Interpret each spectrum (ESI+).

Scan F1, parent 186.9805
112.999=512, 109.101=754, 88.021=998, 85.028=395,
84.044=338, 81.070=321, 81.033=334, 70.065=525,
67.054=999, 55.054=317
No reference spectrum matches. Formula: undetermined. RT = 0.1 min

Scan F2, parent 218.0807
218.080=999 = C12H12NO3+ precursor, 200.127=786, 200.070=371 = C12H10NO2+ (H2O lost), 190.087=247 = C11H12NO2+ (CO lost),
176.070=228 = C10H10NO2+ (C2H2O lost), 172.075=376 = C11H10NO+ (CH2O2 lost), 120.080=223 = C8H10N+ (C4H2O3 lost), 91.054=337 = C7H7+,
81.033=236 = C5H5O+, 72.081=228
The ion is C12H12NO3+. RT = 0.2 min

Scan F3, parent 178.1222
178.122=999 = C11H16NO+ precursor, 160.039=224, 150.054=231, 132.080=367 = C9H10N+ (C2H6O lost),
125.019=259, 119.049=520 = C8H7O+ (C3H9N lost), 91.054=391 = C7H7+ (C4H9NO lost), 88.021=230,
58.065=258 = C3H8N+, 56.965=214
Ion C11H16NO+, likely [M+H]+ of C11H15NO; structure open. RT = 0.3 min.
Structure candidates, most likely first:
Phenmetrazine, CC1NCCOC1c1ccccc1 as [M+H]+, p=15%
Deterenol, CC(C)NCC(O)c1ccc(O)cc1 as [M+H-H2O]+, p=4%
none of these, p=81%

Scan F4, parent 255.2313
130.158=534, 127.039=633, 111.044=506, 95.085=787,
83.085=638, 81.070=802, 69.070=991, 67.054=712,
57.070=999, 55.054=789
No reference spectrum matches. Formula: undetermined. Fragments with one fitting formula: 95.085 C7H11+, 83.085 C6H11+, 81.070 C6H9+, 69.070 C5H9+, 67.054 C5H7+, 57.070 C4H9+, 55.054 C4H7+. RT = 0.3 min

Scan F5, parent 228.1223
228.122=999 = C11H18NO4+ precursor, 211.107=166, 210.112=219 = C11H16NO3+ (H2O lost), 205.029=144,
183.112=272, 182.096=346, 84.081=233 = C5H10N+, 84.044=207 = C4H6NO+,
72.081=209 = C4H10N+, 70.065=212 = C4H8N+
The ion is C11H18NO4+. RT = 0.3 min

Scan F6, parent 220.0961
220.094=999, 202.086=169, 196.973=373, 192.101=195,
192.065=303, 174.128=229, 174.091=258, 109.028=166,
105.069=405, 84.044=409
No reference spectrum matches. Formula: undetermined. Mass differences fit H2O to 202.086, CO to 192.101, C2H4 to 192.065, CH2O2 to 174.091. Fragments with one fitting formula: 109.028 C6H5O2+, 105.069 C8H9+, 84.044 C4H6NO+. Often a marker: 84.044 (glutamate or glutamine fragment); isomers are possible. RT = 0.4 min

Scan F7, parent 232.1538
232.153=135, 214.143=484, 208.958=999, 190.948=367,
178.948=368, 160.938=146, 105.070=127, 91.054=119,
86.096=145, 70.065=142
Tentative composition C11H22NO4+. Much of the strong signal is not assigned to this ion. RT = 0.4 min

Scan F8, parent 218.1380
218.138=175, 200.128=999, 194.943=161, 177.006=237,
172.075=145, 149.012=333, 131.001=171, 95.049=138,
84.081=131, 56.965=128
The ion is C10H20NO4+. RT = 0.4 min

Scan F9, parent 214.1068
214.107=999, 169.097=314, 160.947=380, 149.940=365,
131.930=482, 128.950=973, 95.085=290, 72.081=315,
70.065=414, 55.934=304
Ion C10H16NO4+, likely [M+H]+ of C10H15NO4; structure open. RT = 0.5 min

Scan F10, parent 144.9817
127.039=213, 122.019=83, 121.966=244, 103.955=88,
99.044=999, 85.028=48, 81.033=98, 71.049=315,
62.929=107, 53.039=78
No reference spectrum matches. Formula: undetermined. RT = 0.5 min

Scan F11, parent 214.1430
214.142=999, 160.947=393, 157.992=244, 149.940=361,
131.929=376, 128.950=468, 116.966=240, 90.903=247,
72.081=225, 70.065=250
The ion is C11H20NO3+. A better scan would help confirm this. RT = 0.6 min

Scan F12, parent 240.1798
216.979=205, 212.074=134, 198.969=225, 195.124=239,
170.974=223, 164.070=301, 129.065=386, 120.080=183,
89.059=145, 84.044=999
Tentative composition C10H26NO5+. This spectrum alone may not be enough to confirm it. RT = 0.7 min

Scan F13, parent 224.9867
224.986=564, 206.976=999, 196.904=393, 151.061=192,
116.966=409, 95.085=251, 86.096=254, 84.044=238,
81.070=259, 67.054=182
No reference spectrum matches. Formula: undetermined. Mass differences fit H2O to 206.976. RT = 0.8 min

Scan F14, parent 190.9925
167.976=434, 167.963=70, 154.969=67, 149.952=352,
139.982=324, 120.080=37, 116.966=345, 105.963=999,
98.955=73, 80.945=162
Reads as inorganic or metal-containing ion. RT = 0.8 min

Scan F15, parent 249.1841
249.184=999 = C16H25O2+ precursor, 203.048=182, 194.943=179, 193.122=385 = C12H17O2+ (C4H8 lost),
116.016=121, 105.070=98 = C8H9+, 100.021=163, 95.085=68 = C7H11+,
67.054=111 = C5H7+, 57.070=244 = C4H9+
Ion C16H25O2+, likely [M+H]+ of C16H24O2; structure open. RT = 0.9 min

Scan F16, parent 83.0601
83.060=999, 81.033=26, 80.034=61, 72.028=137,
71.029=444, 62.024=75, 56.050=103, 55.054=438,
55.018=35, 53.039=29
Ion C4H7N2+, likely [M+H]+ of C4H6N2; structure open. RT = 1.0 min

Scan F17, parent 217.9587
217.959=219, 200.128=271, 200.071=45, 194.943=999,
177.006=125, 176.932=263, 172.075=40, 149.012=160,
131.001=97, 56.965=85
Likely salt cluster ion: C4H7NO3NaK2+. RT = 1.2 min

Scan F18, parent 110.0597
110.060=999 = C6H8NO+ precursor, 96.009=15, 92.049=14 = C6H6N+ (H2O lost), 87.004=150,
82.065=138 = C5H8N+ (CO lost), 80.049=9 = C5H6N+ (CH2O lost), 77.999=25, 68.049=29 = C4H6N+ (C2H2O lost),
67.042=23, 65.039=15 = C5H5+ (CH3NO lost)
Tentative composition C6H8NO+. RT = 1.2 min

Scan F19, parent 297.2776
265.252=539 = C18H33O+ (CH4O lost), 247.241=805 = C18H31+ (CH6O2 lost), 121.101=536 = C9H13+, 97.101=475 = C7H13+,
95.085=703 = C7H11+, 83.085=581 = C6H11+, 81.070=787 = C6H9+, 69.070=999 = C5H9+,
57.070=658 = C4H9+, 55.054=640 = C4H7+
A weak lead: FA 18:1 methyl ester, C19H36O2, [M+H]+. RT = 1.2 min

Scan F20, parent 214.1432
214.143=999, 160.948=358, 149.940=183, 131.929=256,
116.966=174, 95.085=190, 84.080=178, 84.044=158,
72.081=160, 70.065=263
The ion is C11H20NO3+. A better scan would help confirm this. RT = 1.2 min

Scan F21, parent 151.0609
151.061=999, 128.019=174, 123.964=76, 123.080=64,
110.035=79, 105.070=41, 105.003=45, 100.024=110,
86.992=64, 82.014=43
The ion is C6H7N4O+. RT = 1.8 min

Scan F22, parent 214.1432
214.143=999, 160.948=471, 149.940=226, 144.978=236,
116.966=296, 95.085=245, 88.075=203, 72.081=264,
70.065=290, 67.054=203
The ion is C11H20NO3+. RT = 1.9 min

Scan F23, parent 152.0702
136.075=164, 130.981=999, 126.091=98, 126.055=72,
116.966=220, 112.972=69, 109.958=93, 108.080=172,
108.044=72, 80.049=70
The ion is C8H10NO2+. A better scan would help confirm this. Much of the strong signal is not assigned to this ion. RT = 2.0 min

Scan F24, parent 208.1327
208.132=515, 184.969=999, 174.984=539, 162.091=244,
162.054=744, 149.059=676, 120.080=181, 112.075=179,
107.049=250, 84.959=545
Tentative composition C12H18NO2+. This spectrum alone may not be enough to confirm it. Much of the strong signal is not assigned to this ion. RT = 2.1 min

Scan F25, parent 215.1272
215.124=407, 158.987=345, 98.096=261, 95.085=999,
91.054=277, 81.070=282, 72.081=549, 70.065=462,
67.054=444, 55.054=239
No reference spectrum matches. Formula: undetermined. Fragments with one fitting formula: 98.096 C6H12N+, 95.085 C7H11+, 81.070 C6H9+, 72.081 C4H10N+, 70.065 C4H8N+, 67.054 C5H7+, 55.054 C4H7+. Often a marker: 70.065 (proline immonium); isomers are possible. RT = 2.1 min

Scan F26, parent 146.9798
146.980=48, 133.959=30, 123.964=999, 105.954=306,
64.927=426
Reads as inorganic or metal-containing ion. RT = 2.1 min

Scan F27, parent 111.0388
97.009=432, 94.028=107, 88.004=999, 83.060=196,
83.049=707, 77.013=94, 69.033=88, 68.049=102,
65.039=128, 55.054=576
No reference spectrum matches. Formula: undetermined. RT = 2.1 min

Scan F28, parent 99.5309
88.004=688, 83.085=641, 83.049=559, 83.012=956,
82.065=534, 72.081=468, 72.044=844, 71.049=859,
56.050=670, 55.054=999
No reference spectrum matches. Formula: undetermined. RT = 2.1 min

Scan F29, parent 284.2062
239.149=999 = C10H23O6+ (C2H7N lost), 151.062=149, 133.086=341 = C6H13O3+, 89.059=545 = C4H9O2+,
86.096=116, 72.080=113, 70.065=289, 69.070=164 = C5H9+,
57.070=187 = C4H9+, 55.054=121 = C4H7+
The ion is C12H30NO6+. A better scan would help confirm this. RT = 2.1 min

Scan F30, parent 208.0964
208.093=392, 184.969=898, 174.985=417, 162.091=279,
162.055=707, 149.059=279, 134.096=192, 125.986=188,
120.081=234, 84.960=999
The ion is C11H14NO3+. A better scan would help confirm this. RT = 2.1 min

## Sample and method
MS platform: Q Exactive
Run type: blank
Method: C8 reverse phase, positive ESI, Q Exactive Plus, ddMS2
Title: Mice GIMap Stomach Positive
